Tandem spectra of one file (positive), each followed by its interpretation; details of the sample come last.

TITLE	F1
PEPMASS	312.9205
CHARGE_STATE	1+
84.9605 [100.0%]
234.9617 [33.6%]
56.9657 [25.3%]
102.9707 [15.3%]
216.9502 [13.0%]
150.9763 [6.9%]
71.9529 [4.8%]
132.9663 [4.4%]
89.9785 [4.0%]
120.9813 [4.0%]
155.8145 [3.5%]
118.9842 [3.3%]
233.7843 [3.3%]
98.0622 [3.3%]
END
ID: Likely inorganic or metal-containing ion. RT 65 s. Collision energy 60.

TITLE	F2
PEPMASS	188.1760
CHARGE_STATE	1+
84.0815 [100.0%] C5H10N+
72.0816 [87.5%] C4H10N+ (*CCCCN)
114.0917 [43.5%] C6H12NO+ loss of C3H10N2
188.1758 [42.8%] C9H22N3O+ precursor
171.1493 [36.2%] C9H19N2O+ loss of NH3
58.0661 [35.7%] C3H8N+
100.0763 [33.6%] C5H10NO+ (*CCCNC(C)=O)
70.0660 [31.9%] C4H8N+
60.0816 [14.3%] C3H10N+
112.1125 [14.0%] C7H14N+ loss of C2H8N2O
72.0452 [11.3%] C3H6NO+
130.0865 [9.6%]
114.0664 [8.2%]
84.0451 [7.1%] C4H6NO+
END
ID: Likely N1-Acetylspermidine, CC(=O)NCCCNCCCCN (C9H21N3O, [M+H]+). RT 80 s. Collision energy 60.
Candidates for C9H21N3O [M+H]+, with the chance of each: N1-Acetylspermidine, CC(=O)NCCCNCCCCN, p=0.85; other, p=0.15

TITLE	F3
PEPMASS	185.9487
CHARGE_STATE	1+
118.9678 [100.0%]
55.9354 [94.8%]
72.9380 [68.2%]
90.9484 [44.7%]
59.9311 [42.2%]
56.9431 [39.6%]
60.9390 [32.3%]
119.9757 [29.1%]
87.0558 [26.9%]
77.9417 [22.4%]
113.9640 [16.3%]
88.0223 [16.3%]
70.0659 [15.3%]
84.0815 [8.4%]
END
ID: Likely inorganic or metal-containing ion. The spectrum may be mixed. RT 124 s. Collision energy 60.

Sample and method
Organism or sample type: Rattus norvegicus
MS platform: Thermo Q Exactive Orbitrap
Preparation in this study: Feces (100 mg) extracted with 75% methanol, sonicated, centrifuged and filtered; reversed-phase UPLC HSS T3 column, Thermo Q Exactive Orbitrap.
This injection: time: 2 weeks; health: CCl4-induced liver fibrosis; treatment: normal saline (CCl4 model control); material: feces; chromatography: Reversed phase; ACQUITY UPLC HSS T3 (100 x 2.1mm, 1.8um)
Project: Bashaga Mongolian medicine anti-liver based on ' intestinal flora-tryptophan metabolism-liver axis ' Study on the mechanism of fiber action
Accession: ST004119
